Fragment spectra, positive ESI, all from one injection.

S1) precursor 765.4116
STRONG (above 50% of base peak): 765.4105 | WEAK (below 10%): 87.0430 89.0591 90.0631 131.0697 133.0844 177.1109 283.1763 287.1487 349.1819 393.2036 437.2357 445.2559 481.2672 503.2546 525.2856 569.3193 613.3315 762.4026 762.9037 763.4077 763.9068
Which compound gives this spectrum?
Small ions: 89.0591 C4H9O2+, 87.0430 C4H7O2+. Commonly read as 89.0591 (polyethylene glycol unit), though other structures fit. RT = 4.0 min

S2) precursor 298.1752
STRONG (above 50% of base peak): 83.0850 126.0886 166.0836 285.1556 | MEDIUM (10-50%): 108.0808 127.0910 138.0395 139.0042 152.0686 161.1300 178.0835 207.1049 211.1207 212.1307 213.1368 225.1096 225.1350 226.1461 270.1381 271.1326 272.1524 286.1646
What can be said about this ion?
Small ions: 108.0808 C7H10N+, 83.0850 C6H11+. RT = 4.1 min

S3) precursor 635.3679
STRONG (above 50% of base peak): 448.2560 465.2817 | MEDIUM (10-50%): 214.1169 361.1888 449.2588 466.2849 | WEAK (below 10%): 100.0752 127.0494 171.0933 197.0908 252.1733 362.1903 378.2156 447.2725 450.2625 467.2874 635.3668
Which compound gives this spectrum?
[M+H]+ of C35H50N6O3S, probably CC(C)c1nc(CN(C)C(=O)NC(CCN2CCOCC2)C(=O)NC(CCC(N)Cc2ccccc2)Cc2ccccc2)cs1. Likely class: Carboxylic acids and derivatives. RT = 4.1 min.
Structure candidates for C35H50N6O3S [M+H]+, most likely first: CC(C)c1nc(CN(C)C(=O)NC(CCN2CCOCC2)C(=O)NC(CCC(N)Cc2ccccc2)Cc2ccccc2)cs1: 0.77 | other: 0.23

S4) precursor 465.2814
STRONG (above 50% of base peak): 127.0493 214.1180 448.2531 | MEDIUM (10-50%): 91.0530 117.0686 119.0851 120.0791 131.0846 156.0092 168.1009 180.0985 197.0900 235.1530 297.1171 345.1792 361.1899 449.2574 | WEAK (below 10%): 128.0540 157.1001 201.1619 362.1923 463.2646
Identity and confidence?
Mass differences fit NH3 to 448.2531. Small ions: 119.0851 C9H11+. RT = 4.1 min

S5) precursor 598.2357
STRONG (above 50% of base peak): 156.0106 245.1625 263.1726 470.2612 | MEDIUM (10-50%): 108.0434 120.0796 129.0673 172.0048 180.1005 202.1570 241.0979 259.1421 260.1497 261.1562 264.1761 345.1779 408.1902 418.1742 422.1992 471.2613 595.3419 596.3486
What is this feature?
Mass differences fit C6H8O6 to 422.1992, C6H12O6 to 418.1742. RT = 4.2 min

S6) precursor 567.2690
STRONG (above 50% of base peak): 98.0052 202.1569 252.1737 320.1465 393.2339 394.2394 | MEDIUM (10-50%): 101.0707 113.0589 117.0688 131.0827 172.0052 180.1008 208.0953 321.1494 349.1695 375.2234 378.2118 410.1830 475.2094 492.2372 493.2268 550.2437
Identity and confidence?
Mass differences fit NH3 to 550.2437, C2H5NO2 to 492.2372. Small ions: 101.0707 C4H9N2O+. RT = 4.2 min

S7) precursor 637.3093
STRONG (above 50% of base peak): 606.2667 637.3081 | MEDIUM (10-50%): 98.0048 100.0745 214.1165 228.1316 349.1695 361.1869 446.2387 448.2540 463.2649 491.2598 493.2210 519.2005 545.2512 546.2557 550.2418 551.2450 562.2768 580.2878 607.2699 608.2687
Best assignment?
Mass differences fit CH5N to 606.2667, C2H5NO2 to 562.2768. RT = 4.3 min

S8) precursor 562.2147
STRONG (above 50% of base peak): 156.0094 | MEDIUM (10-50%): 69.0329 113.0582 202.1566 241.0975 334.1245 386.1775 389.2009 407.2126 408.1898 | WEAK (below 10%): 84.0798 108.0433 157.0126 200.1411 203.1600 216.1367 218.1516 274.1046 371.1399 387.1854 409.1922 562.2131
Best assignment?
C26H33FN5O6S+; most likely C26H32FN5O6S as [M+H]+. No structure assigned. Likely class: Benzene and substituted derivatives. RT = 4.4 min.
Structure candidates for C26H32FN5O6S [M+H]+, most likely first: CC(C)CN(CC(O)C(Cc1ccccc1)NC(=O)Cn1cc(F)c(=O)[nH]c1=O)S(=O)(=O)c1ccc(N)cc1: 0.44 | other: 0.56

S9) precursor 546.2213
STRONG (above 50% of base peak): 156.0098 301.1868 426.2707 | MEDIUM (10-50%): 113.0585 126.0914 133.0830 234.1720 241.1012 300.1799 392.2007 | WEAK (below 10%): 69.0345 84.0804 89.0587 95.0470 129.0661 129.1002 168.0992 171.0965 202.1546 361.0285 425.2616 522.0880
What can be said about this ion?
Small ions: 89.0587 C4H9O2+, 84.0804 C5H10N+, 69.0345 C4H5O+. RT = 4.5 min

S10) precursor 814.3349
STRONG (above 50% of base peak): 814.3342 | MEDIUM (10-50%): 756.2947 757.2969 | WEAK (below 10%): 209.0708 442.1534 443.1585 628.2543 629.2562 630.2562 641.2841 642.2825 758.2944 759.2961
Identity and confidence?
[M+Na]+ of C40H53N7O6S2; best candidate, uncertain: CN(Cc1csc(C(C)(C)O)n1)C(=O)NC(CCN1CCOCC1)C(=O)NC(CCC(Cc1ccccc1)NC(=O)OCc1cncs1)Cc1ccccc1. RT = 4.6 min.
Structure candidates for C40H53N7O6S2 [M+Na]+, most likely first: CN(Cc1csc(C(C)(C)O)n1)C(=O)NC(CCN1CCOCC1)C(=O)NC(CCC(Cc1ccccc1)NC(=O)OCc1cncs1)Cc1ccccc1: 0.70 | other: 0.30

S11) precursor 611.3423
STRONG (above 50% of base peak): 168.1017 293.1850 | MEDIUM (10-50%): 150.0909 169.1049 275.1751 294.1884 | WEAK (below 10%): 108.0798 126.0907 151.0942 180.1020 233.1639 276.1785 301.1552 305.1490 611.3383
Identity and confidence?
Tentative composition C33H47N4O7+. Likely class: Tetrapyrroles and derivatives. RT = 4.7 min

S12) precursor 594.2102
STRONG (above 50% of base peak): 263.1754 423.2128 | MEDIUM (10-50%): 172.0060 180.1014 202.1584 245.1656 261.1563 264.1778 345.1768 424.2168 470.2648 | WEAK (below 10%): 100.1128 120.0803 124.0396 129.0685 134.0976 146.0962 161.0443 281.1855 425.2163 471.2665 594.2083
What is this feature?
Small ions: 146.0962 C10H12N+, 134.0976 C9H12N+, 100.1128 C6H14N+. RT = 4.7 min

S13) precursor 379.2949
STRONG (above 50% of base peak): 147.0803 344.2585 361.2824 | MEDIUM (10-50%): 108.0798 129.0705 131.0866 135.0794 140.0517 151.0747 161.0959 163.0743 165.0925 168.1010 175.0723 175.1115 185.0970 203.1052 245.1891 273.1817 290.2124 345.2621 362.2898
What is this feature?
Mass differences fit H2O to 361.2824, H2O + NH3 to 344.2585. Tentative composition C22H39N2O3+. RT = 4.7 min

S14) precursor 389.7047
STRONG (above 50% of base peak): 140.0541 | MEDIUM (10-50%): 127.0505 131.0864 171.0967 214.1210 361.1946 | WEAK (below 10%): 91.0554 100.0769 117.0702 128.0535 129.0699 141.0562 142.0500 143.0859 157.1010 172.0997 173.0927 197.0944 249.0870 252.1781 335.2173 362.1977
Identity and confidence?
Small ions: 131.0864 C10H11+, 117.0702 C9H9+, 100.0769 C5H10NO+. RT = 4.8 min

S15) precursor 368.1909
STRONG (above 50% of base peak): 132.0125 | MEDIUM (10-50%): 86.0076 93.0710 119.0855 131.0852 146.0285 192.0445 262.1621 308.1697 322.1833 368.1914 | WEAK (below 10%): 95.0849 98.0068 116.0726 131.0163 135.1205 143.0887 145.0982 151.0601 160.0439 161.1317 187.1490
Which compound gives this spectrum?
Mass differences fit CH2O2 to 322.1833, C2H4O2 to 308.1697. C19H30NO4S+; most likely C19H29NO4S as [M+H]+. No structure assigned. RT = 4.8 min

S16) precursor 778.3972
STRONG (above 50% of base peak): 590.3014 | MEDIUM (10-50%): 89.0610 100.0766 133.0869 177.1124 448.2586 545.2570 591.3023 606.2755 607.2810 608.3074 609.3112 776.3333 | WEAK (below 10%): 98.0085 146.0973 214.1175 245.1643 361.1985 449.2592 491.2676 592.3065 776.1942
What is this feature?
Small ions: 146.0973 C10H12N+, 100.0766 C5H10NO+, 89.0610 C4H9O2+. RT = 4.8 min

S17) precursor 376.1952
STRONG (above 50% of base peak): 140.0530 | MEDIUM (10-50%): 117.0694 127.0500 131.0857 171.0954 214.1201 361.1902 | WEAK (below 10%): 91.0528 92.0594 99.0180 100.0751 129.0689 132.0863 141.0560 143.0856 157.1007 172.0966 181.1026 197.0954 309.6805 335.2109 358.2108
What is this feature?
Small ions: 143.0856 C11H11+, 131.0857 C10H11+. RT = 4.8 min

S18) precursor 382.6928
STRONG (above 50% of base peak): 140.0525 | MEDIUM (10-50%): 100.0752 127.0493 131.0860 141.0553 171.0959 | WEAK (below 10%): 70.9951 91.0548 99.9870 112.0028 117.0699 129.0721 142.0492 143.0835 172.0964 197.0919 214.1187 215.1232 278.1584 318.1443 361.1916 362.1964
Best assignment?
Small ions: 131.0860 C10H11+, 117.0699 C9H9+. RT = 4.8 min

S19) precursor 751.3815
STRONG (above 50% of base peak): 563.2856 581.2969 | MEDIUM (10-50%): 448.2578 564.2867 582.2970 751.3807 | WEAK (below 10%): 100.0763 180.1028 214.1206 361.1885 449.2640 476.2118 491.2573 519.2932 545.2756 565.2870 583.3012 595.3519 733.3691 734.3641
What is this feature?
Ranked ion formulas (unconfirmed): C41H55N2O11+, score 0.19. RT = 4.8 min

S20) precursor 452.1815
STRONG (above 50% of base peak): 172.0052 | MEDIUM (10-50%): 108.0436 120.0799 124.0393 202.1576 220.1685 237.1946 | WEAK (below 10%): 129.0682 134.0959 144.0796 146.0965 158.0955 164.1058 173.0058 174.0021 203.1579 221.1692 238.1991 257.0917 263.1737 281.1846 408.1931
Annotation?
Tentative composition C21H30N3O6S+. Likely class: Benzene and substituted derivatives. RT = 4.8 min

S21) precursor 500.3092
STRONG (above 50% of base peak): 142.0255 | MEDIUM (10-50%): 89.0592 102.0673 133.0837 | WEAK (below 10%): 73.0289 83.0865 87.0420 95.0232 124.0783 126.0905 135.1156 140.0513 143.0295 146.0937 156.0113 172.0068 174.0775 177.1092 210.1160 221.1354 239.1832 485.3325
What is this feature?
Tentative composition C26H46NO6S+. This scan alone may not settle the call. RT = 4.8 min

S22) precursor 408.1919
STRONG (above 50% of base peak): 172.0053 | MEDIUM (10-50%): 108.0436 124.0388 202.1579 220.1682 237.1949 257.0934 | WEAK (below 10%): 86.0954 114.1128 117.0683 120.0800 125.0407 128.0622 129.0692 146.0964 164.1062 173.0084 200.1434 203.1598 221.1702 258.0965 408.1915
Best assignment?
Tentatively CC(C)CN(CC(O)C(N)Cc1ccccc1)S(=O)(=O)c1ccc(N)c(O)c1 or a related isomer (C20H29N3O4S, [M+H]+). Likely class: Benzene and substituted derivatives. RT = 4.8 min.
Structure candidates for C20H29N3O4S [M+H]+, most likely first: CC(C)CN(CC(O)C(N)Cc1ccccc1)S(=O)(=O)c1ccc(N)c(O)c1: 0.27 | CC(C)CN(CC(O)C(N)Cc1ccccc1)S(=O)(=O)c1ccc(O)c(N)c1: 0.11 | CC(C)CN(CC(O)C(N)Cc1ccccc1)S(=O)(=O)c1ccc(NO)cc1: 0.04 | other: 0.58

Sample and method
Organism: Homo sapiens
Mass spectrometer: maXis
Preparation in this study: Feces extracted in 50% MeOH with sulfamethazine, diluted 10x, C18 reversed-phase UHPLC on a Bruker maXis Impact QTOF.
Run details: clinical group: HIV infection with opioid and methamphetamine addiction; extract: 50% methanol; treatment: no buffer; material: feces; method: C18 RP-UHPLC, Bruker maXis Impact
Study: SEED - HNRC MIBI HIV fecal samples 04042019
